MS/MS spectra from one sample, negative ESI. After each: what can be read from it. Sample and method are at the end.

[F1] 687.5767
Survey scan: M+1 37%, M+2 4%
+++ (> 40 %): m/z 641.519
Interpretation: Reads as inorganic or metal-containing ion. A better scan would help confirm this. It comes off at 3388 s. Collision energy 35.

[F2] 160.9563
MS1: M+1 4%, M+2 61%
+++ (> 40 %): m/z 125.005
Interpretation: Ion formula C6H3Cl2O-; adduct and structure open. A better scan would help confirm this. Some main peaks are unassigned, so the spectrum may be mixed. It comes off at 3386 s. Collision energy 35.

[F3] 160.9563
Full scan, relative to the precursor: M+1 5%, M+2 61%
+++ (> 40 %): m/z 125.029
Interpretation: Ion formula C6H3Cl2O-; adduct and structure open. A better scan would help confirm this. Some main peaks are unassigned, so the spectrum may be mixed. It comes off at 3400 s. Collision energy 35.

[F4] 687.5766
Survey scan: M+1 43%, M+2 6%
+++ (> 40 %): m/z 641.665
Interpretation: Reads as inorganic or metal-containing ion. A better scan would help confirm this. It comes off at 3401 s. Collision energy 35.

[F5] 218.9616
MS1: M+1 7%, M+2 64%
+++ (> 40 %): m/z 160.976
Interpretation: Ion formula probably C8H5Cl2O3-. Some main peaks are unassigned, so the spectrum may be mixed. It comes off at 3389 s. Collision energy 35.

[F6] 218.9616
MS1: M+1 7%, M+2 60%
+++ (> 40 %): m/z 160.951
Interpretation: Ion formula probably C8H5Cl2O3-. Some main peaks are unassigned, so the spectrum may be mixed. It comes off at 3402 s. Collision energy 35.

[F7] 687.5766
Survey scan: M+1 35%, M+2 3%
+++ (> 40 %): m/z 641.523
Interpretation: Reads as inorganic or metal-containing ion. A better scan would help confirm this. It comes off at 3402 s. Collision energy 35.

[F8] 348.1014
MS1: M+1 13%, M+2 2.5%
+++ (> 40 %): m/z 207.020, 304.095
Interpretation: Ion formula probably C16H18N3O4S-. A better scan would help confirm this. Some main peaks are unassigned, so the spectrum may be mixed. It comes off at 3394 s. Collision energy 35.

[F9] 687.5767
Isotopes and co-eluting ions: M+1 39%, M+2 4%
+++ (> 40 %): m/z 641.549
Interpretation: Reads as inorganic or metal-containing ion. A better scan would help confirm this. It comes off at 3407 s. Collision energy 35.

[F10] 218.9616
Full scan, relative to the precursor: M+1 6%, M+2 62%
+++ (> 40 %): m/z 160.958 [C6H3Cl2O- loss of C2H2O2]
Interpretation: Ion formula C8H5Cl2O3-; adduct and structure open. Likely class: Benzene and substituted derivatives. It comes off at 3400 s. Collision energy 35.

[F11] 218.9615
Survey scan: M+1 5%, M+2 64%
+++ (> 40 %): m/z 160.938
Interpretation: Ion formula C8H5Cl2O3-; adduct and structure open. A better scan would help confirm this. Some main peaks are unassigned, so the spectrum may be mixed. It comes off at 3406 s. Collision energy 35.

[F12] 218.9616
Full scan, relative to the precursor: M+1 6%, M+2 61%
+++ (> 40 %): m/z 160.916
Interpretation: Ion formula C8H5Cl2O3-; adduct and structure open. A better scan would help confirm this. Some main peaks are unassigned, so the spectrum may be mixed. It comes off at 3391 s. Collision energy 35.

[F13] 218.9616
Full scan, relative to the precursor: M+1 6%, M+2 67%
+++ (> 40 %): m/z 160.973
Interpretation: Ion formula probably C8H5Cl2O3-. Some main peaks are unassigned, so the spectrum may be mixed. It comes off at 3408 s. Collision energy 35.

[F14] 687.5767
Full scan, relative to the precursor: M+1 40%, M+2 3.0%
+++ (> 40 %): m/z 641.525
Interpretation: Reads as inorganic or metal-containing ion. A better scan would help confirm this. It comes off at 3393 s. Collision energy 35.

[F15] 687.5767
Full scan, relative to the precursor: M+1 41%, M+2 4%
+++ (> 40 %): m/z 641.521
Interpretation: Reads as inorganic or metal-containing ion. A better scan would help confirm this. It comes off at 3404 s. Collision energy 35.

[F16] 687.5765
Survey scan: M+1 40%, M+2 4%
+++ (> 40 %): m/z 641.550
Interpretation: Reads as inorganic or metal-containing ion. A better scan would help confirm this. It comes off at 3395 s. Collision energy 35.

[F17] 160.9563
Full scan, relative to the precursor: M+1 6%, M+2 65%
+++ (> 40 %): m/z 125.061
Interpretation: Ion formula C6H3Cl2O-; adduct and structure open. A better scan would help confirm this. Some main peaks are unassigned, so the spectrum may be mixed. It comes off at 3393 s. Collision energy 35.

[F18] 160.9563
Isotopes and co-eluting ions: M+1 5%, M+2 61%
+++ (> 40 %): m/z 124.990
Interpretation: Ion formula C6H3Cl2O-; adduct and structure open. A better scan would help confirm this. Some main peaks are unassigned, so the spectrum may be mixed. It comes off at 3388 s. Collision energy 35.

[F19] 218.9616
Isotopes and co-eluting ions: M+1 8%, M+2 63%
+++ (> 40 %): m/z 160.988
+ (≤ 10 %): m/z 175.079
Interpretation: Ion formula probably C8H5Cl2O3-. Some main peaks are unassigned, so the spectrum may be mixed. It comes off at 3404 s. Collision energy 35.

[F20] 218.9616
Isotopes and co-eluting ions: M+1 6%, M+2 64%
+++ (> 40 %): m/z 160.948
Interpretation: Ion formula probably C8H5Cl2O3-. Some main peaks are unassigned, so the spectrum may be mixed. It comes off at 3396 s. Collision energy 35.

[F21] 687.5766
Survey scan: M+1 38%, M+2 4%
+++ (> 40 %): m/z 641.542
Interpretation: Reads as inorganic or metal-containing ion. A better scan would help confirm this. It comes off at 3399 s. Collision energy 35.

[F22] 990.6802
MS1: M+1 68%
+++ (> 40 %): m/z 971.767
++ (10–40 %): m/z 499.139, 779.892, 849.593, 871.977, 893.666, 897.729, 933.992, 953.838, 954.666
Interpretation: Ion formula probably C56H97NO11P-. A better scan would help confirm this. Some main peaks are unassigned, so the spectrum may be mixed. It comes off at 3397 s. Collision energy 35.

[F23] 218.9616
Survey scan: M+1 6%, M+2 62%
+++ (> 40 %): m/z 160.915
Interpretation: Ion formula C8H5Cl2O3-; adduct and structure open. A better scan would help confirm this. Some main peaks are unassigned, so the spectrum may be mixed. It comes off at 3393 s. Collision energy 35.

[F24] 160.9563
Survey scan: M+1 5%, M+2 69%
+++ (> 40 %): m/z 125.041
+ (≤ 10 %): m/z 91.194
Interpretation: Ion formula probably C6H3Cl2O-. Possibly formed in the source. Some main peaks are unassigned, so the spectrum may be mixed. It comes off at 3402 s. Collision energy 35.

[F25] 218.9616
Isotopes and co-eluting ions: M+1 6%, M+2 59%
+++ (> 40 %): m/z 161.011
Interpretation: Ion formula C8H5Cl2O3-; adduct and structure open. A better scan would help confirm this. Some main peaks are unassigned, so the spectrum may be mixed. It comes off at 3395 s. Collision energy 35.

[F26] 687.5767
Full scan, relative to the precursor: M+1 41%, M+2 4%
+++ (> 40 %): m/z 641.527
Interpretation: Reads as inorganic or metal-containing ion. A better scan would help confirm this. It comes off at 3391 s. Collision energy 35.

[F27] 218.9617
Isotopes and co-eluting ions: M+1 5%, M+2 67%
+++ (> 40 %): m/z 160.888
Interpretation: Ion formula probably C8H5Cl2O3-. A better scan would help confirm this. Some main peaks are unassigned, so the spectrum may be mixed. It comes off at 3387 s. Collision energy 35.

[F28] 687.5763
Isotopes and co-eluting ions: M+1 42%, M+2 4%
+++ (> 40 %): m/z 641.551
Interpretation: Reads as inorganic or metal-containing ion. A better scan would help confirm this. It comes off at 3405 s. Collision energy 35.

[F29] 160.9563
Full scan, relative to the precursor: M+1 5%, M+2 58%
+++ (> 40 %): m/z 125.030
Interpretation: Ion formula probably C6H3Cl2O-. Possibly formed in the source. Some main peaks are unassigned, so the spectrum may be mixed. It comes off at 3404 s. Collision energy 35.

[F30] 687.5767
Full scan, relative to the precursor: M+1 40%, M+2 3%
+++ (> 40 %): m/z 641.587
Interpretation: Reads as inorganic or metal-containing ion. A better scan would help confirm this. It comes off at 3397 s. Collision energy 35.

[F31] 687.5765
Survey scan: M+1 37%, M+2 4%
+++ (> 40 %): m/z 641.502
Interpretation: Reads as inorganic or metal-containing ion. A better scan would help confirm this. It comes off at 3389 s. Collision energy 35.

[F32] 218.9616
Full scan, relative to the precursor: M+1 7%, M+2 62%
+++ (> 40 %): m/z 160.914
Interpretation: Ion formula C8H5Cl2O3-; adduct and structure open. A better scan would help confirm this. Some main peaks are unassigned, so the spectrum may be mixed. It comes off at 3398 s. Collision energy 35.

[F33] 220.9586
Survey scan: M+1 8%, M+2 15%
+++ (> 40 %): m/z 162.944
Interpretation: Ion formula C8H5Cl2O3-; adduct and structure open. The selected precursor is its M+2 isotope peak. It comes off at 3392 s. Collision energy 35.

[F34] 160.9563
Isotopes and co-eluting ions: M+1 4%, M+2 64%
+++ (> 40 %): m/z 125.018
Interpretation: Ion formula C6H3Cl2O-; adduct and structure open. A better scan would help confirm this. Some main peaks are unassigned, so the spectrum may be mixed. It comes off at 3390 s. Collision energy 35.

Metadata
Listed for the study as a whole: Jatropha curcas, blank sample
Instrument: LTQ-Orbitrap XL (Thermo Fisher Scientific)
This injection: dev stage: stage 2; tissue: fruit; organism: Jatropha curcas
Dataset: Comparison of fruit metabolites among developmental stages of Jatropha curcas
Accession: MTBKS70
